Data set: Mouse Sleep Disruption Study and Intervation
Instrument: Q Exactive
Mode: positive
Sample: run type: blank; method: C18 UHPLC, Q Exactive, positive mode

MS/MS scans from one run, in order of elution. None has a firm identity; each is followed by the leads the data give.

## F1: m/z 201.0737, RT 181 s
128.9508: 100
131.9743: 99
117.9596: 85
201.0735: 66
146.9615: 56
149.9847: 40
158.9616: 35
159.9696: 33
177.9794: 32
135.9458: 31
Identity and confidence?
Reads as inorganic or metal-containing ion. This scan alone may not settle the call. (p = 0.78)

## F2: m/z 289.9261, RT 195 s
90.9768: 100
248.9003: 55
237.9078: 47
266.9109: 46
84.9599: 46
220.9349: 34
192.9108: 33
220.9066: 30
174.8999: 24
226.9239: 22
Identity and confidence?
Reads as inorganic or metal-containing ion. (p = 0.80)

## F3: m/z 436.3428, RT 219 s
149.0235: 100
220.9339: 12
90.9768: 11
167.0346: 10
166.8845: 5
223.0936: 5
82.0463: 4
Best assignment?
Ion formula probably C26H46NO4+. This scan alone may not settle the call. (p = 0.67).
Peak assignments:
149.0235 C8H5O3+
167.0346 C8H7O4+
Candidates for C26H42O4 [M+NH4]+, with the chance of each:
0.17 Dinonyl phthalate, CCCCCCCCCOC(=O)c1ccccc1C(=O)OCCCCCCCCC
0.05 2-octadecoxycarbonylbenzoic acid, CCCCCCCCCCCCCCCCCCOC(=O)c1ccccc1C(=O)O
0.03 Octyl decyl phthalate, CCCCCCCCCCOC(=O)c1ccccc1C(=O)OCCCCCCCC
0.75 not listed
